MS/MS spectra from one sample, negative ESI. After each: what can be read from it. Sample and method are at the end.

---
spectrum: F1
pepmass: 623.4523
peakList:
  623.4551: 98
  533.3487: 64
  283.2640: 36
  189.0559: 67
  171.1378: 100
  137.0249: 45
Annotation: Tentative composition C36H63O8-. RT = 647 s

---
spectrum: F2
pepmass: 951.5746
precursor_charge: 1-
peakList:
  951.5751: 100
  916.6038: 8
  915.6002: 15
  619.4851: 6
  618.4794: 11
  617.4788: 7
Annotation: Ion C56H84ClO10-, likely [M+Cl]- of C56H84O10; structure open. This ion alone may not settle the call. RT = 657 s.
Peak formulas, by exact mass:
951.5751: C56H84ClO10- (precursor)
916.6038: C56H84O10-•
915.6002: C56H83O10- (loss of HCl)
619.4851: C39H68ClO3-
617.4788: C38H65O6-

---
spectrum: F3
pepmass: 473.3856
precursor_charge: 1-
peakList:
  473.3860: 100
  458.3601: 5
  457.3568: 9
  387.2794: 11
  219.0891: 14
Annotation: Tentative composition C27H53O6-. This ion alone may not settle the call. RT = 649 s

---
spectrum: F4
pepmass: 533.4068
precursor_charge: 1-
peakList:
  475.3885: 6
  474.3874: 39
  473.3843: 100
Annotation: Tentative composition C29H57O8-. This ion alone may not settle the call. RT = 641 s.
Peak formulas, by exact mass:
473.3843: C27H53O6- (loss of C2H4O2)

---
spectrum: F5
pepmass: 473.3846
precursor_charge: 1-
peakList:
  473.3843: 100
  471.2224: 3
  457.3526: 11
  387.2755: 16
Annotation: Tentative composition C27H53O6-. RT = 640 s.
Peak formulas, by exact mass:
473.3843: C27H53O6- (precursor)
457.3526: C26H49O6- (loss of CH4)
387.2755: C21H39O6- (loss of C6H14)

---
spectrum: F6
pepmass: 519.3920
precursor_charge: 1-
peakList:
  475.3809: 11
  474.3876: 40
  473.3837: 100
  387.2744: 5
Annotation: Tentative composition C28H55O8-. RT = 643 s.
Peak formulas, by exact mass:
473.3837: C27H53O6- (loss of CH2O2)
387.2744: C21H39O6-

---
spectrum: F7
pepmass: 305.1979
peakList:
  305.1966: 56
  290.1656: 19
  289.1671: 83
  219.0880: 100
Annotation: Tentative composition C15H29O6-. A better scan would help confirm this. RT = 651 s

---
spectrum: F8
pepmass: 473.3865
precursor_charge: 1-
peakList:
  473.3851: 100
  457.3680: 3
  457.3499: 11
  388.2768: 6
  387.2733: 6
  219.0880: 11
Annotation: Ion formula C27H53O6-; adduct and structure open. A better scan would help confirm this. RT = 645 s

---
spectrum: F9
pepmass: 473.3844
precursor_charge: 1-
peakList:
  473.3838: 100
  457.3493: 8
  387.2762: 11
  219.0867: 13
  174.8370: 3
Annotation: Ion formula C27H53O6-; adduct and structure open. A better scan would help confirm this. RT = 641 s.
Peak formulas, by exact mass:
473.3838: C27H53O6- (precursor)
387.2762: C21H39O6- (loss of C6H14)
219.0867: C9H15O6-

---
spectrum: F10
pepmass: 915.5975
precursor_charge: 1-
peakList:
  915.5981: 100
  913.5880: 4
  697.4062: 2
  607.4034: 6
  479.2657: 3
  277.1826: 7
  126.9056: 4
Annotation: Tentative composition C56H83O10-. A better scan would help confirm this. RT = 657 s

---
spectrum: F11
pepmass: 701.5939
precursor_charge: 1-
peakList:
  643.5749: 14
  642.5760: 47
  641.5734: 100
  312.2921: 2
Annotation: Tentative composition C41H81O8-. This ion alone may not settle the call. RT = 643 s.
Peak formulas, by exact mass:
641.5734: C39H77O6- (loss of C2H4O2)

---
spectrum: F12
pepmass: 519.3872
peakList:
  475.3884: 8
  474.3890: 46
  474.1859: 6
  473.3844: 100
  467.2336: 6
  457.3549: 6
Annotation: Candidate ion formulas, none certain: C32H55O3S-, score 0.22. RT = 654 s

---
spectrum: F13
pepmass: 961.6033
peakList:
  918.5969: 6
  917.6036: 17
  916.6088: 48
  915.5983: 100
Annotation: Tentative composition C50H90O15P-. RT = 658 s.
Peak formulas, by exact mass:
916.6088: C49H89O13P-•
915.5983: C49H88O13P- (loss of CH2O2)

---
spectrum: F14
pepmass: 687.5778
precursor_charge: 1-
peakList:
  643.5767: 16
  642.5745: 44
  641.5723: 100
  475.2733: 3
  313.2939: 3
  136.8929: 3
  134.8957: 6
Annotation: Likely inorganic or metal-containing ion. RT = 658 s

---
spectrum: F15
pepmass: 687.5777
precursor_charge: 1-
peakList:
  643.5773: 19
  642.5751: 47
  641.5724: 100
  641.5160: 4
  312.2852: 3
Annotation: Likely inorganic or metal-containing ion. RT = 641 s

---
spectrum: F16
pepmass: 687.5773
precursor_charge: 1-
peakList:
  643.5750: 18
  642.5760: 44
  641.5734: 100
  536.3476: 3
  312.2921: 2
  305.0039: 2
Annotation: Likely inorganic or metal-containing ion. RT = 639 s

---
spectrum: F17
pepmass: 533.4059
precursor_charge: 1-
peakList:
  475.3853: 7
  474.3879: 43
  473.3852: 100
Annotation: Tentative composition C29H57O8-. This ion alone may not settle the call. RT = 640 s.
Peak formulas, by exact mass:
473.3852: C27H53O6- (loss of C2H4O2)

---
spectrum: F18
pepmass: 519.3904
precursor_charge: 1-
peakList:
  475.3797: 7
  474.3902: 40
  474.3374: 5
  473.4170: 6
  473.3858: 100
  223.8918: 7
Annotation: Tentative composition C28H55O8-. A better scan would help confirm this. RT = 645 s.
Peak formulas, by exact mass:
473.3858: C27H53O6- (loss of CH2O2)

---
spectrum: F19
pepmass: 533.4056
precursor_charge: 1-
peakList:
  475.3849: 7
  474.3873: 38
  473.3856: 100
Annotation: Tentative composition C29H57O8-. This ion alone may not settle the call. RT = 643 s.
Peak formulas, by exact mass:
473.3856: C27H53O6- (loss of C2H4O2)

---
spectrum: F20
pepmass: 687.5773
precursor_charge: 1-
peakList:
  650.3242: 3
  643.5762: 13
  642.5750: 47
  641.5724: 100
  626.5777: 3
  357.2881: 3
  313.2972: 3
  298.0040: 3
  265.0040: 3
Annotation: Likely inorganic or metal-containing ion. RT = 656 s

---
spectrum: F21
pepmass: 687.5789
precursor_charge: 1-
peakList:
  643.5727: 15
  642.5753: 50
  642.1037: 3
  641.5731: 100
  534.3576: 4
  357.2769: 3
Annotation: Likely inorganic or metal-containing ion. RT = 645 s

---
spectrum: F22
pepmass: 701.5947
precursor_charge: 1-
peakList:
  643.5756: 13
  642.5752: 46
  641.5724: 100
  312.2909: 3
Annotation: Tentative composition C41H81O8-. This ion alone may not settle the call. RT = 645 s.
Peak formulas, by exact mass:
641.5724: C39H77O6- (loss of C2H4O2)

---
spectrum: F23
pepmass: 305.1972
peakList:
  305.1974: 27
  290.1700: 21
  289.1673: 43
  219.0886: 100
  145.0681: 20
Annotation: Tentative composition C15H29O6-. A better scan would help confirm this. RT = 649 s

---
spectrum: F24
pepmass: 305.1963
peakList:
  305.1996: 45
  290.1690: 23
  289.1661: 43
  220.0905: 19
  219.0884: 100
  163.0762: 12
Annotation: Tentative composition C15H29O6-. A better scan would help confirm this. RT = 639 s.
Peak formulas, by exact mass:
305.1996: C15H29O6- (precursor)
289.1661: C14H25O6- (loss of CH4)
219.0884: C9H15O6- (loss of C6H14)
163.0762: C10H11O2-

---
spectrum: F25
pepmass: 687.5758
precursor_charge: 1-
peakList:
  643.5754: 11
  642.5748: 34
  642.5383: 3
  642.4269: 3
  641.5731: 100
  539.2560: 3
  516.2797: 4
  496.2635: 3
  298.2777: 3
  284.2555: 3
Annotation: Likely inorganic or metal-containing ion. RT = 652 s

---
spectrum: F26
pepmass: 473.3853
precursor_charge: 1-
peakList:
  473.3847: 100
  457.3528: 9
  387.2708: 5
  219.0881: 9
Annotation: Ion formula C27H53O6-; adduct and structure open. A better scan would help confirm this. RT = 647 s.
Peak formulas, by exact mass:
473.3847: C27H53O6- (precursor)
457.3528: C26H49O6- (loss of CH4)
219.0881: C9H15O6-

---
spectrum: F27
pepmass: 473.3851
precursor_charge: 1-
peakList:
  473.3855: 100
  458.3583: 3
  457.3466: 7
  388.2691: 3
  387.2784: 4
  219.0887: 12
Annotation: Ion formula C27H53O6-; adduct and structure open. A better scan would help confirm this. RT = 643 s

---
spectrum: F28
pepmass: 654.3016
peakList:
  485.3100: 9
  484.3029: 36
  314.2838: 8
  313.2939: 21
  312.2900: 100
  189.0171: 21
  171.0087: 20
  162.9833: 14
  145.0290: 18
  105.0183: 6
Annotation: Candidate ion formulas, none certain: C36H43F3N3O3S-, score 0.27. RT = 654 s

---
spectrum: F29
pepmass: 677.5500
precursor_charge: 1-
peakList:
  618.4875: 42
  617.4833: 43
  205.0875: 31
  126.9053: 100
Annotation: Tentative composition C39H78ClO6-. This ion alone may not settle the call. Much of the strong signal is not assigned to this ion. RT = 650 s

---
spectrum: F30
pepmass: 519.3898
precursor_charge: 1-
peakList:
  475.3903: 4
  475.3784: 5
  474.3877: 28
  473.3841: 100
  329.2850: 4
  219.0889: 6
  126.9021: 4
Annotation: Tentative composition C28H55O8-. A better scan would help confirm this. RT = 639 s.
Peak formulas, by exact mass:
473.3841: C27H53O6- (loss of CH2O2)

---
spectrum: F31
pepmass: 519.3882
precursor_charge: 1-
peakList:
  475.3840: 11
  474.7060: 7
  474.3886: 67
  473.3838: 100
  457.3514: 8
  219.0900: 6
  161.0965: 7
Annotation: Tentative composition C28H55O8-. A better scan would help confirm this. RT = 642 s.
Peak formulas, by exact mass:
473.3838: C27H53O6- (loss of CH2O2)
161.0965: C11H13O-

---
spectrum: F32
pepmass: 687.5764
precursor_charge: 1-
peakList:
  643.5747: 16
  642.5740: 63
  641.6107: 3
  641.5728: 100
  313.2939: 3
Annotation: Likely inorganic or metal-containing ion. RT = 654 s

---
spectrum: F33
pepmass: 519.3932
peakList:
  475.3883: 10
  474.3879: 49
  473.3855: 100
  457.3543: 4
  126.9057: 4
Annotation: Tentative composition C28H55O8-. A better scan would help confirm this. RT = 637 s.
Peak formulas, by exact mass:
473.3855: C27H53O6- (loss of CH2O2)
457.3543: C26H49O6- (loss of C2H6O2)

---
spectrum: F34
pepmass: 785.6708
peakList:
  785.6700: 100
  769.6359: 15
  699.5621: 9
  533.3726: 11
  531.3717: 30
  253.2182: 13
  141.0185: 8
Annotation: Tentative composition C50H89O6-. A better scan would help confirm this. RT = 638 s

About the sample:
Organism: Asparagopsis taxiformis
Instrument: Bruker timsTOF
Study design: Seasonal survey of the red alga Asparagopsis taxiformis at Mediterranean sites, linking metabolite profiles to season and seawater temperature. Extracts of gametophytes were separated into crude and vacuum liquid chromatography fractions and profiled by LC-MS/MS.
Sample: sampling year: 2022; time: Spring; material: gametophyte thalli; site: Shikmona
Project: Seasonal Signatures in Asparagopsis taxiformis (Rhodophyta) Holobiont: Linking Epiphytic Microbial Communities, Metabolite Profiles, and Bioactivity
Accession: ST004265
